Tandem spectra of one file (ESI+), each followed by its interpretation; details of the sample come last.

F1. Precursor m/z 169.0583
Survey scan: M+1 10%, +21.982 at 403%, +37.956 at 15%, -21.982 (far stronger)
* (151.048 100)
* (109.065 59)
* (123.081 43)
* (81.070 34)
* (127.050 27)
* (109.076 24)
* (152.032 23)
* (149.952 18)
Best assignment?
Composition C5H10N2NaO3+; not identified further. Another ion of the same compound would help confirm this. Retention time: 8.2 min. Collision energy 35.

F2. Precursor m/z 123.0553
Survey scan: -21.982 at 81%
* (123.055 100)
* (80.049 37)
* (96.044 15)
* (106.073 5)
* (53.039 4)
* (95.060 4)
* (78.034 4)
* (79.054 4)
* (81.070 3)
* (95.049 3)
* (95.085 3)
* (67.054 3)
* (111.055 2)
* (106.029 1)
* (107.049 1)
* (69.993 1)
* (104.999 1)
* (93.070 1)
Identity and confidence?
[M+H]+ of C6H6N2O; probably Nicotinamide, NC(=O)c1cccnc1 or a near isomer. Class: Pyridines and derivatives. (p = 0.79). Retention time: 8.3 min. Collision energy 35.
Peak assignments: 53.039 = C4H5+ | 67.054 = C5H7+ | 78.034 = C5H4N+ | 80.049 = C5H6N+ | 95.060 = C5H7N2+ | 96.044 = C5H6NO+ | 123.055 = precursor
Chance of each structure for C6H6N2O [M+H]+: Nicotinamide, NC(=O)c1cccnc1, p=0.46 | something else, p=0.54

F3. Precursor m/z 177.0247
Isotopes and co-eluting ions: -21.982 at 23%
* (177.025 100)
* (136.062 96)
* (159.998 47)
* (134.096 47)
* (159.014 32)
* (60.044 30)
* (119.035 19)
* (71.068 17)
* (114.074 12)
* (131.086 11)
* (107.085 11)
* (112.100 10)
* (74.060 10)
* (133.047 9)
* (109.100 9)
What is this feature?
Losses from the precursor: NH3 to 159.998, H2O to 159.014. Low-mass fragments fit 119.035 C5H3N4+. No confident formula. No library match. Retention time: 8.4 min. Collision energy 35.

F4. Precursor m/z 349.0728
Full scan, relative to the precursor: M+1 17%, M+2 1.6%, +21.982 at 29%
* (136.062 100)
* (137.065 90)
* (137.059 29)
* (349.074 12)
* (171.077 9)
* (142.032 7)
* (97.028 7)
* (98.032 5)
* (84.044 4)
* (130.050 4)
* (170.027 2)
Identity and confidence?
Tentatively adenosine 5'-monophosphate, Nc1ncnc2c1ncn2C1OC(COP(=O)(O)O)C(O)C1O or a related isomer (C10H14N5O7P, [M+H]+). What was isolated is the M+1 isotope of that ion. (p = 0.59). Retention time: 8.5 min. Collision energy 35.

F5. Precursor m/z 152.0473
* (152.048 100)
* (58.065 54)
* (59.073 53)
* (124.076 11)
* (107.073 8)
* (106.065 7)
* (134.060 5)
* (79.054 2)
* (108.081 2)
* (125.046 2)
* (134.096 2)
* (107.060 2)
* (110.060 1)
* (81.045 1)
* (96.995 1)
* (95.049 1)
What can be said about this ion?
Low-mass fragments fit 58.065 C3H8N+. Formula candidates: C4H11NO3P+ 0.21. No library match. Retention time: 8.5 min. Collision energy 35.

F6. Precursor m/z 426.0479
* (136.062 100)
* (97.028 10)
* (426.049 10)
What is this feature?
Ion C11H17N5O9PS+, likely [M+H]+ of C11H16N5O9PS; structure open. (p = 0.86). Retention time: 8.5 min. Collision energy 35.
Peak assignments: 97.028 = C5H5O2+ | 136.062 = C5H6N5+ | 426.049 = precursor
Chance of each structure for C11H16N5O9PS [M+H]+: CS(=O)(=O)OP(=O)(O)OCC1OC(n2cnc3c(N)ncnc32)C(O)C1O (in silico), p=0.19 | Nc1ncnc2c1ncn2C1OC(COP(=O)(O)CS(=O)(=O)O)C(O)C1O, p=0.04 | something else, p=0.77

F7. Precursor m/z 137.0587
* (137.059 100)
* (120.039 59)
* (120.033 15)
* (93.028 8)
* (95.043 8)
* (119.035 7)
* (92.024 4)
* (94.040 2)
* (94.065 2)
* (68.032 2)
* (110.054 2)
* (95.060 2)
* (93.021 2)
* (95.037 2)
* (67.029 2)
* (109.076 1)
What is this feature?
Low-mass fragments fit 92.024 C4H2N3+. No confident formula. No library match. The spectrum may be mixed. Retention time: 8.5 min. Collision energy 35.

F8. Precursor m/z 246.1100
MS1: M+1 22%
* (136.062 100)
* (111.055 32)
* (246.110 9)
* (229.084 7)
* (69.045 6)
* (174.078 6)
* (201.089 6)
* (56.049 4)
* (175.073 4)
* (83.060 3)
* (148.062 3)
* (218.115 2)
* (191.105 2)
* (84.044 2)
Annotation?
Best ion formula, uncertain: C10H12N7O+. (p = 0.74). Retention time: 8.6 min. Collision energy 35.
Peak assignments: 56.049 = C3H6N+ | 69.045 = C3H5N2+ | 111.055 = C5H7N2O+ | 136.062 = C5H6N5+ | 174.078 = C8H8N5+ | 201.089 = C9H9N6+ | 229.084 = C10H9N6O+ | 246.110 = precursor
Chance of each structure for C10H11N7O [M+H]+: 4-amino-5-ethyl-2-(7H-purin-6-yl)-1H-pyrazol-3-one, CCc1[nH]n(-c2ncnc3nc[nH]c23)c(=O)c1N, p=0.11 | 5-(2-aminoethyl)-2-(7H-purin-6-yl)-4H-pyrazol-3-one, NCCC1=NN(c2ncnc3nc[nH]c23)C(=O)C1, p=0.05 | something else, p=0.84

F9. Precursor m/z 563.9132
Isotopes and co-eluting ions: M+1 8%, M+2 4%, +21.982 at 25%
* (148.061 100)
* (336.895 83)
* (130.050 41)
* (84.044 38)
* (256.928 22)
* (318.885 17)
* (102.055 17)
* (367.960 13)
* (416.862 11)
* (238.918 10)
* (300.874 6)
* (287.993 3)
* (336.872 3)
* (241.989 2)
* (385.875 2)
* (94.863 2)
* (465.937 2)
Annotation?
Low-mass fragments fit 148.061 C5H10NO4+, 130.050 C5H8NO3+, 102.055 C4H8NO2+, 84.044 C4H6NO+. No confident formula. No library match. Retention time: 8.8 min. Collision energy 35.

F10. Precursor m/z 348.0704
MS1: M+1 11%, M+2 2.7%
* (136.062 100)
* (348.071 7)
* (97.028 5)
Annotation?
Tentatively adenosine 5'-monophosphate, Nc1ncnc2c1ncn2C1OC(COP(=O)(O)O)C(O)C1O or a related isomer (C10H14N5O7P, [M+H]+). This scan alone may not settle the call. (p = 0.57). Retention time: 9.0 min. Collision energy 35.
Peak assignments: 97.028 = C5H5O2+ | 136.062 = C5H6N5+ | 348.071 = precursor
Chance of each structure: adenosine 5'-monophosphate, Nc1ncnc2c1ncn2C1OC(COP(=O)(O)O)C(O)C1O as [M+H]+, p=0.40 | 2'-Adenylic acid, Nc1ncnc2c1ncn2C1OC(CO)C(O)C1OP(=O)(O)O as [M+H]+, p=0.06 | 3'-AMP, Nc1ncnc2c1ncn2C1OC(CO)C(OP(=O)(O)O)C1O as [M+H]+, p=0.04 | Nc1ncnc2c1ncn2C1OC(CO)C(O[P+](O)(O)O)C1O as [M]+, p=0.03 | Alpha-adenosine monophosphate, Nc1ncnc2ncn(C3OC(COP(=O)(O)O)C(O)C3O)c12 as [M+H]+, p=0.03 | something else, p=0.44

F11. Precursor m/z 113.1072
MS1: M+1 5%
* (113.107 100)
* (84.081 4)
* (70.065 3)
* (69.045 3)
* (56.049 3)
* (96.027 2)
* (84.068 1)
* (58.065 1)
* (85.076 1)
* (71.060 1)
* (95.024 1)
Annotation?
Likely 1,4-Diazabicyclo[2.2.2]octane, C1CN2CCN1CC2 (C6H12N2, [M+H]+). Class: Diazinanes. (p = 0.79). Retention time: 9.2 min. Collision energy 35.
Peak assignments: 56.049 = C3H6N+ | 58.065 = C3H8N+ | 69.045 = C3H5N2+ | 70.065 = C4H8N+ | 71.060 = C3H7N2+ | 84.081 = C5H10N+ | 85.076 = C4H9N2+ | 113.107 = precursor
Chance of each structure for C6H12N2 [M+H]+: 1,4-Diazabicyclo[2.2.2]octane, C1CN2CCN1CC2, p=0.79 | something else, p=0.21

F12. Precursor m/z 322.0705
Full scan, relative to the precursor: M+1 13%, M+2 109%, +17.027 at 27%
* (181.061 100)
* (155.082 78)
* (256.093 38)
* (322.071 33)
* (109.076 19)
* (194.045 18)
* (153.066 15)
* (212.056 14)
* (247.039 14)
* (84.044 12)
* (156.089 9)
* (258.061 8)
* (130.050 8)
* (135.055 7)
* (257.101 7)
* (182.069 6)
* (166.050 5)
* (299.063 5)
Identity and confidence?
Losses from the precursor: C2H5NO2 to 247.039. Formula candidates: C10H16N3O7S+ 0.62. The first would be C10H15N3O7S as [M+H]+. If C10H16N3O7S+: assigned ions: 258.061 C10H12NO7+, 256.093 C10H14N3O5+, 247.039 C8H11N2O5S+, 212.056 C9H10NO5+, 194.045 C9H8NO4+, 181.061 C8H9N2O3+, 166.050 C8H8NO3+, 155.082 C7H11N2O2+, 153.066 C7H9N2O2+, 135.055 C7H7N2O+, 130.050 C5H8NO3+, 109.076 C6H9N2+, 84.044 C4H6NO+. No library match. Retention time: 9.2 min. Collision energy 35.

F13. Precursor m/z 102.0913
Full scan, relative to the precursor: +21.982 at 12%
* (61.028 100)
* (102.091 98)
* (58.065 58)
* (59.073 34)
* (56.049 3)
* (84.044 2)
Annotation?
Composition C5H12NO+; not identified further. May be an in-source fragment. Retention time: 9.4 min. Collision energy 35.

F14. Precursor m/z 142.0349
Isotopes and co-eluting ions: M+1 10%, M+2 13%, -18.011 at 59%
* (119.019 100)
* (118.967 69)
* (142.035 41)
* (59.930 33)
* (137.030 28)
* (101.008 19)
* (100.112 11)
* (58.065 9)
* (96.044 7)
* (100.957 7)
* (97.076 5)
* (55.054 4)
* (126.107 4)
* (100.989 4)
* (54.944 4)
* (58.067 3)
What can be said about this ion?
No confident formula. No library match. Retention time: 9.7 min. Collision energy 35.

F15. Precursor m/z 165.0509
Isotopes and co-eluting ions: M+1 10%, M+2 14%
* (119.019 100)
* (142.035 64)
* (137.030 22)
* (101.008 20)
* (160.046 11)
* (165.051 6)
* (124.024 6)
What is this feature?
Reads as magnesium adduct ion (MgC6H9N2O2+). (p = 0.76). Retention time: 9.7 min. Collision energy 35.

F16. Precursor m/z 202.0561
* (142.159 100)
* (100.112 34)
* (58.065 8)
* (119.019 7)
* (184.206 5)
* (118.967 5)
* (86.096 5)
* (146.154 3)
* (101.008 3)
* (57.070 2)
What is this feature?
No confident formula. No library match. The spectrum may be mixed. Retention time: 9.8 min. Collision energy 35.

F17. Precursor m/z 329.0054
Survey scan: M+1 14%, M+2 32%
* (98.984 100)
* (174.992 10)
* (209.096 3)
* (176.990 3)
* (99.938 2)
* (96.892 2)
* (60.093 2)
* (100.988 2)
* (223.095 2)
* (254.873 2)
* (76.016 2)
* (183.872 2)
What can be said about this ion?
Best ion formula, uncertain: C9H19Cl3O4P+. Class: Organic phosphoric acids and derivatives. What was isolated is the M+2 isotope of that ion. (p = 0.86). Retention time: 10.5 min. Collision energy 35.

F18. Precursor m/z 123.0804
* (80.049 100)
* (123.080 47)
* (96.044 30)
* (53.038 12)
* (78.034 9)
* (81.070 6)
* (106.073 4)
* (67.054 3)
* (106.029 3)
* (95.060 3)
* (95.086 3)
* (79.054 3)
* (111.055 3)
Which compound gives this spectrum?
Best ion formula, uncertain: C8H11O+. This scan alone may not settle the call. The spectrum may be mixed. Retention time: 11.8 min. Collision energy 35.

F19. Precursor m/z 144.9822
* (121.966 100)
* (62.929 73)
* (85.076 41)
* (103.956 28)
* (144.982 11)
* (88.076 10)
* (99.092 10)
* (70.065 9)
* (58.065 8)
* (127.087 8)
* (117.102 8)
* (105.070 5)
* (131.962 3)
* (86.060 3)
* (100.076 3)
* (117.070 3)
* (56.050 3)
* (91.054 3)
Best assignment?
No confident formula. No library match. Retention time: 13.6 min. Collision energy 35.

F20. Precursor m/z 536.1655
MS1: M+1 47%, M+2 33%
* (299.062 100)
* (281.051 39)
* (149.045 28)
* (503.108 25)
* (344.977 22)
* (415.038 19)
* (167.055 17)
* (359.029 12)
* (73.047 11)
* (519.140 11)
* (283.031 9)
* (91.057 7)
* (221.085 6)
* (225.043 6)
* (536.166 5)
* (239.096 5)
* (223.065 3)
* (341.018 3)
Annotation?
Losses from the precursor: NH3 to 519.140. Low-mass fragments fit 149.045 C5H9O5+. No confident formula. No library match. Retention time: 14.9 min. Collision energy 35.

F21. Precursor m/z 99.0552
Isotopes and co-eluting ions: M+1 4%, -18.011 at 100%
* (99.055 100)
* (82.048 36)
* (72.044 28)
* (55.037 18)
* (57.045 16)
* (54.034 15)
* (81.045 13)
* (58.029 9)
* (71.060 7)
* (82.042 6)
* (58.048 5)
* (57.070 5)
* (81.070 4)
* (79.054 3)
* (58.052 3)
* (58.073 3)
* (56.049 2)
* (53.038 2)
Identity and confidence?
Ion C4H7N2O+, likely [M+H]+ of C4H6N2O; structure open. This scan alone may not settle the call. (p = 0.89). Retention time: 15.0 min. Collision energy 35.
Peak assignments: 54.034 = C3H4N+ | 56.049 = C3H6N+ | 57.045 = C2H5N2+ | 58.029 = C2H4NO+ | 71.060 = C3H7N2+ | 72.044 = C3H6NO+ | 81.045 = C4H5N2+ | 99.055 = precursor

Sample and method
Sample origin: Homo sapiens
Instrument: Thermo Orbitrap Fusion Lumos Tribrid
This injection: material: pre-infusion CD19 CAR-T cells; clinical group: leukemia; method: HILIC positive mode; sample source: CAR-T cells; outcome: Long term responders
Project: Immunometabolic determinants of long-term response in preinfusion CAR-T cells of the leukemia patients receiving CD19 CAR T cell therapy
